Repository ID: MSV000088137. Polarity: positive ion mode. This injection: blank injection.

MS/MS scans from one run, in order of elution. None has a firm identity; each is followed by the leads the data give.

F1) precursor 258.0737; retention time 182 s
58.0656 80 = C3H8N+, 93.0700 38 = C7H9+ loss of C5H4NNaO4, 95.0856 57 = C7H11+ loss of C5H2NNaO4, 97.0648 52 = C6H9O+ loss of C6H4NNaO3, 99.0441 34 = C5H7O2+ loss of C7H6NNaO2, 107.0854 33 = C8H11+ loss of C4H2NNaO4, 109.0650 42 = C7H9O+ loss of C5H4NNaO3, 113.9636 30, 119.0857 45 = C9H11+ loss of C3H2NNaO4, 121.1015 49 = C9H13+ loss of C3NNaO4, 123.0807 111 = C8H11O+ loss of C4H2NNaO3, 123.0920 35, 124.0845 25, 125.0962 50, 137.0966 69 = C9H13O+ loss of C3NNaO3, 150.9844 39, 163.0755 30 = C10H11O2+ loss of C2H2NNaO2, 163.1115 27, 165.0912 82 = C10H13O2+ loss of C2NNaO2, 171.0918 33, 181.1229 29, 183.1018 93, 207.1383 84, 217.9899 25, 223.1334 27, 225.0431 41, 225.1493 44, 258.0738 999 = precursor
Interpretation: Best ion formula, uncertain: C12H13NNaO4+. (p = 0.54)

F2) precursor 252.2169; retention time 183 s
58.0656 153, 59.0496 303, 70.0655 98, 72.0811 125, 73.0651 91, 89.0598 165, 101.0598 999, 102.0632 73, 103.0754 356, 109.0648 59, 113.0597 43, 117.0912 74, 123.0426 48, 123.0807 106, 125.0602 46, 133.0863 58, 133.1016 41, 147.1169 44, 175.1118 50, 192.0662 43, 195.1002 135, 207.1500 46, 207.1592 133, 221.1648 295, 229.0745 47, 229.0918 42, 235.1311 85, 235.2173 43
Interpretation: Mass differences fit C2H7N to 207.1592.

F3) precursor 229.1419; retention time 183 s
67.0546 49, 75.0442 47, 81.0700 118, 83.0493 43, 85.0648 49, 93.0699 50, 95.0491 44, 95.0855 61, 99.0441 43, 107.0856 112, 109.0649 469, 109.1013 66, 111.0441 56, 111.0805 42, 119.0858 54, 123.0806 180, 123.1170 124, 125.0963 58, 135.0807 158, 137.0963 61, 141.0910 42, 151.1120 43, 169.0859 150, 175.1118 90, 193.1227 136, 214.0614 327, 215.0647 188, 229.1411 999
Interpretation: Low-mass fragments fit 151.1120 C10H15O+, 141.0910 C8H13O2+, 137.0963 C9H13O+, 125.0963 C8H13O+, 123.1170 C9H15+, 123.0806 C8H11O+, 111.0805 C7H11O+, 111.0441 C6H7O2+, 109.1013 C8H13+, 109.0649 C7H9O+, 107.0856 C8H11+, 99.0441 C5H7O2+, 95.0855 C7H11+, 93.0699 C7H9+, 85.0648 C5H9O+, 83.0493 C5H7O+, 81.0700 C6H9+, 75.0442 C3H7O2+, 67.0546 C5H7+.

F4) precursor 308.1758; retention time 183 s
58.0656 16 = C3H8N+, 59.0496 41 = C3H7O+, 69.9135 6, 71.0495 18 = C4H7O+, 97.0648 7 = C6H9O+, 107.0854 8 = C8H11+, 113.0598 78, 114.0635 7, 117.0619 7, 123.0804 8 = C8H11O+ loss of C11H11N3, 124.9733 6, 163.0756 17, 182.0716 164 = C11H8N3+ loss of C8H14O, 183.0794 32 = C11H9N3+•, 184.0875 13 = C11H10N3+ loss of C8H12O, 196.0875 18 = C12H10N3+ loss of C7H12O, 238.1340 39 = C15H16N3+ loss of C4H6O, 239.1378 9, 244.2329 7, 250.1339 44 = C16H16N3+ loss of C3H6O, 251.1367 8, 258.0227 7, 259.2677 8, 266.1656 8 = C17H20N3+ loss of C2H2O, 290.1651 24 = C19H20N3+ loss of H2O, 308.1757 999 = precursor
Interpretation: C19H22N3O+; most likely C19H21N3O as [M+H]+. No structure assigned. (p = 0.81)

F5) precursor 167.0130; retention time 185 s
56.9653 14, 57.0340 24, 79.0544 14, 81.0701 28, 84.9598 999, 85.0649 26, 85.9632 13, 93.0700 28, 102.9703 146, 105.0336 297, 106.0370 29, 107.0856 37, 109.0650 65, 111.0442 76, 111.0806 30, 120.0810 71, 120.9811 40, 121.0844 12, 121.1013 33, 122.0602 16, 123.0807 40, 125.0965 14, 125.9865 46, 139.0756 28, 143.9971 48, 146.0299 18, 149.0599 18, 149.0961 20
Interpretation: Reads as inorganic or metal-containing ion. (p = 0.80)

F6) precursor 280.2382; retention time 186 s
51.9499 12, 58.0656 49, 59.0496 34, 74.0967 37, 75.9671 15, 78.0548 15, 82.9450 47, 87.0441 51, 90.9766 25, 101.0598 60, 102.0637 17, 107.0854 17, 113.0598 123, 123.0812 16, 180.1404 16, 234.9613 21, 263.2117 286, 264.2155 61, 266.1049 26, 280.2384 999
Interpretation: Mass differences fit NH3 to 263.2117. Low-mass fragments fit 123.0812 C8H11O+, 107.0854 C8H11+, 78.0548 C2H8NO2+, 74.0967 C4H12N+, 59.0496 C3H7O+, 58.0656 C3H8N+.

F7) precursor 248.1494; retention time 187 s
59.0497 84 = C3H7O+ loss of C8H15NO4, 68.9252 43, 85.0651 64 = C5H9O+ loss of C6H13NO4, 93.0699 421 = C7H9+ loss of C4H13NO5, 97.0652 160 = C6H9O+ loss of C5H13NO4, 101.0601 116 = C5H9O2+ loss of C6H13NO3, 105.0337 217 = C7H5O+ loss of C4H17NO4, 107.0858 56 = C8H11+ loss of C3H11NO5, 111.0806 999 = C7H11O+ loss of C4H11NO4, 112.0841 113, 113.0599 287 = C6H9O2+ loss of C5H13NO3, 115.0756 227 = C6H11O2+ loss of C5H11NO3, 121.1016 57 = C9H13+ loss of C2H9NO5, 124.0872 690, 125.0907 110, 149.1333 47, 155.1071 63 = C9H15O2+ loss of C2H7NO3, 160.0758 58 = C10H10NO+ loss of CH12O4, 161.0942 69, 171.0655 57 = C8H11O4+ loss of C3H11NO, 171.1018 465 = C9H15O3+ loss of C2H7NO2, 172.1052 73, 203.1047 220, 207.1249 44, 224.8528 50, 224.9278 79, 231.1001 59, 232.1706 60
Interpretation: C11H22NO5+; most likely C11H18O5 as [M+NH4]+. No structure assigned. This scan alone may not settle the call. (p = 0.89)

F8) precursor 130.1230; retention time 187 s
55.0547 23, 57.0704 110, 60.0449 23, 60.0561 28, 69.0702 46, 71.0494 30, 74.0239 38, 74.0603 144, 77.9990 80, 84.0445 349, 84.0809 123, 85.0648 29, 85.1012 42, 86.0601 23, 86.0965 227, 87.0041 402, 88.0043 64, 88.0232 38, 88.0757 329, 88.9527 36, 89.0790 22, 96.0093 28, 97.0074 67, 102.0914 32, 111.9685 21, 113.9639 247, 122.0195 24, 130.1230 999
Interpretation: Best ion formula, uncertain: C7H16NO+.

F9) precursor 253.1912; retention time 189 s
55.0547 24 = C4H7+ loss of C10H18N2O2, 57.0704 17 = C4H9+ loss of C10H16N2O2, 58.0655 11, 59.0496 80 = C3H7O+ loss of C11H18N2O, 83.0857 9, 87.0441 42 = C4H7O2+ loss of C10H18N2, 89.0597 70, 93.0699 13, 95.0604 9, 95.0855 10, 96.0682 9, 101.0962 26 = C6H13O+ loss of C8H12N2O, 103.0754 394 = C5H11O2+ loss of C9H14N2, 104.0788 10, 107.0704 56, 119.0704 10, 137.0963 9, 163.1329 120, 179.1069 14, 179.1546 22 = C11H19N2+ loss of C3H6O2, 195.1017 8, 207.1495 327 = C12H19N2O+ loss of C2H6O, 208.1530 40, 221.1648 78 = C13H21N2O+ loss of CH4O, 222.1680 11, 225.1601 23 = C12H21N2O2+ loss of C2H4, 235.1805 9, 253.1911 999 = precursor
Interpretation: Best ion formula, uncertain: C14H25N2O2+. This scan alone may not settle the call. (p = 0.71)

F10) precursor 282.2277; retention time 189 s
57.0703 71 = C4H9+, 58.0655 190, 59.0496 999 = C3H7O+, 62.9822 71, 73.0649 232 = C4H9O+, 74.0967 136, 86.0965 112, 89.0596 266 = C4H9O2+ loss of C9H23NO3, 97.0648 81 = C6H9O+ loss of C7H23NO4, 103.0754 557 = C5H11O2+ loss of C8H21NO3, 107.0703 148 = C4H11O3+ loss of C9H21NO2, 113.0596 89 = C6H9O2+ loss of C7H23NO3, 117.0910 257 = C6H13O2+ loss of C7H19NO3, 149.0599 97, 157.0760 636, 158.0839 76, 161.0960 74, 163.1327 485 = C8H19O3+ loss of C5H13NO2, 167.0855 135, 175.1332 69, 180.1784 79, 205.1702 235, 212.1646 73 = C12H22NO2+ loss of CH10O3, 215.0651 100, 233.1649 139, 239.1277 82, 260.1436 70, 265.1901 554
Interpretation: Best ion formula, uncertain: C13H32NO5+. The call may need more than this one scan. (p = 0.61).
Ranked candidates for C13H28O5 [M+NH4]+: 3-[3-[3-(3-methoxypropoxy)propoxy]propoxy]propan-1-ol, COCCCOCCCOCCCOCCCO (0.07) | CCOCCOCCCOCCCOCCOC (in silico) (0.03) | something else (0.90)

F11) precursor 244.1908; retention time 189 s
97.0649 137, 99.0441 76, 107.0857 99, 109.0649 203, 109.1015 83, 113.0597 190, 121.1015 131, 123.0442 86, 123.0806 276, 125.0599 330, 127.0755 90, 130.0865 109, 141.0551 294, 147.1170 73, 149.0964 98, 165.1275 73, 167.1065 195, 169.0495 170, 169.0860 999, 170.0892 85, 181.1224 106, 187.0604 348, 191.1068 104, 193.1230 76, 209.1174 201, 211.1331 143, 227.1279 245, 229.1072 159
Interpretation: Best ion formula, uncertain: C13H26NO3+. Some main peaks are unassigned, so the spectrum may be mixed.

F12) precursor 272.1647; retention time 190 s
58.0656 104 = C3H8N+, 72.0811 43 = C4H10N+, 74.0967 43 = C4H12N+ loss of C13H10O2, 84.9599 18, 90.0914 999 = C4H12NO+ loss of C13H10O, 90.9767 70, 91.0948 33, 95.0854 48 = C7H11+ loss of C10H11NO2, 97.0649 62 = C6H9O+ loss of C11H13NO, 99.0441 27, 101.0599 25, 105.0337 14, 109.1012 16, 111.0805 33, 123.0807 36, 137.0966 18, 139.0757 32, 141.0914 24, 153.0911 13, 167.1070 15, 179.1070 40, 183.0808 490 = C13H11O+ loss of C4H11NO, 184.0843 67, 197.1181 30, 220.9057 19, 233.0785 273, 239.1647 15, 248.9003 14
Interpretation: C17H22NO2+; most likely C17H21NO2 as [M+H]+. No structure assigned. Class: Benzene and substituted derivatives. (p = 0.90).
Ranked candidates for C17H21NO2 [M+H]+: CN(C)CCOC(c1ccccc1)c1ccccc1O (in silico) (0.17) | something else (0.83)

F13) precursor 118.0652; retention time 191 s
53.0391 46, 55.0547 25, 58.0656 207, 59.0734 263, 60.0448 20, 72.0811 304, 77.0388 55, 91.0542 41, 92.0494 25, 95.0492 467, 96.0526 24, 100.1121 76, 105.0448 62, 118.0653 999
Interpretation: Composition C8H8N+; not identified further.

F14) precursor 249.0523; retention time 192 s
59.0496 47 = C3H7O+ loss of C8H7KO3, 89.0597 51 = C4H9O2+ loss of C7H5KO2, 90.9164 20, 95.0491 27, 95.0855 70 = C7H11+ loss of C4H3KO4, 97.0648 22, 98.0601 58, 100.0757 53, 101.0598 22, 105.0336 999 = C7H5O+ loss of C4H9KO3, 110.0601 44, 111.0807 31, 113.0599 24, 115.0756 47 = C6H11O2+ loss of C5H3KO2, 124.0870 39, 125.0903 31, 127.0757 78 = C7H11O2+ loss of C4H3KO2, 128.0706 36, 137.0966 21, 155.1065 27, 163.0754 24, 164.0707 58, 173.1175 21, 175.0760 21, 203.0706 31, 226.9234 22, 232.0966 21, 249.0523 105 = precursor
Interpretation: Best ion formula, uncertain: C11H14KO4+. This scan alone may not settle the call. (p = 0.76)

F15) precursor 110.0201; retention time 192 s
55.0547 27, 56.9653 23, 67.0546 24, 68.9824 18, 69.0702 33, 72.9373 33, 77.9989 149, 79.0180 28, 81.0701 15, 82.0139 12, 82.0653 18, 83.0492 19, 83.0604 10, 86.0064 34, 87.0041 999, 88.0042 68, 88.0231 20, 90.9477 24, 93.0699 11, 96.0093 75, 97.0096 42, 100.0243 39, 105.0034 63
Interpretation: Probably not a sample metabolite as such: magnesium adduct ion, MgC2H4N3O+. This scan alone may not settle the call. (p = 0.89)

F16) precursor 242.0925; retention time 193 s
95.0855 17, 99.0441 10, 107.0856 12, 109.0649 14, 121.1014 14, 123.0806 21, 123.1170 14, 125.0963 23, 130.0864 11, 137.0963 12, 149.0599 11, 169.0861 10, 181.1225 11, 228.0767 999 = C12H10N3O2+ loss of CH2, 229.0805 150, 242.0923 251 = precursor
Interpretation: Best ion formula, uncertain: C13H12N3O2+. (p = 0.72)

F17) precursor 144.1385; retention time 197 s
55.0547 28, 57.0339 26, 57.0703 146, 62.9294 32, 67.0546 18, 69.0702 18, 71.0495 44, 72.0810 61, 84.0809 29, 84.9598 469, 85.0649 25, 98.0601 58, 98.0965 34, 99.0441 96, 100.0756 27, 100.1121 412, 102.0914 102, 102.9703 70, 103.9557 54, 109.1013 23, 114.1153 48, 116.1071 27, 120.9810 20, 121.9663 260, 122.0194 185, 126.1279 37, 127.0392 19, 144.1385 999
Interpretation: C8H18NO+; most likely C8H17NO as [M+H]+. No structure assigned.

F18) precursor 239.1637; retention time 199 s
57.0704 77 = C4H9+ loss of C10H14O3, 59.0496 52 = C3H7O+ loss of C11H16O2, 85.0649 50 = C5H9O+ loss of C9H14O2, 89.0598 167, 97.0647 57 = C6H9O+ loss of C8H14O2, 99.0441 72 = C5H7O2+ loss of C9H16O, 105.0337 66 = C7H5O+ loss of C7H18O2, 107.0857 82 = C8H11+ loss of C6H12O3, 109.0649 65 = C7H9O+ loss of C7H14O2, 109.1012 75 = C8H13+ loss of C6H10O3, 111.0443 114 = C6H7O2+ loss of C8H16O, 111.0805 112 = C7H11O+ loss of C7H12O2, 113.0599 253 = C6H9O2+ loss of C8H14O, 121.1014 156 = C9H13+ loss of C5H10O3, 123.0806 999 = C8H11O+ loss of C6H12O2, 123.1172 130 = C9H15+ loss of C5H8O3, 124.0839 85, 125.0963 146 = C8H13O+ loss of C6H10O2, 133.1015 50 = C10H13+ loss of C4H10O3, 135.1171 56 = C10H15+ loss of C4H8O3, 139.1122 50 = C9H15O+ loss of C5H8O2, 141.0914 50 = C8H13O2+ loss of C6H10O, 163.0753 81, 163.1120 134 = C11H15O+ loss of C3H8O2, 181.1225 57 = C11H17O2+ loss of C3H6O, 221.1539 75 = C14H21O2+ loss of H2O, 223.1695 69, 239.1622 194 = precursor
Interpretation: C14H23O3+; most likely C14H22O3 as [M+H]+. No structure assigned. (p = 0.80)

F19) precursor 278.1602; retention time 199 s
57.0340 35, 58.0656 211, 59.0496 255 = C3H7O+, 64.9777 57, 69.0338 38, 80.9480 320, 87.0441 181 = C4H7O2+ loss of C8H17NO4, 90.9766 75, 95.0856 31, 104.0707 35, 105.0339 29, 111.0806 35, 113.0598 999 = C6H9O2+ loss of C6H15NO4, 114.0632 76, 115.0755 65 = C6H11O2+ loss of C6H13NO4, 116.0708 36, 139.9938 31, 149.0236 126 = C8H5O3+ loss of C4H19NO3, 157.0495 39, 157.0763 83, 158.0810 52 = C7H12NO3+ loss of C5H12O3, 164.9299 35, 175.0970 193 = C8H15O4+ loss of C4H9NO2, 194.9243 31, 204.0446 32, 219.0571 42, 221.1150 126, 265.1105 47
Interpretation: Best ion formula, uncertain: C12H24NO6+. The call may need more than this one scan. (p = 0.56)
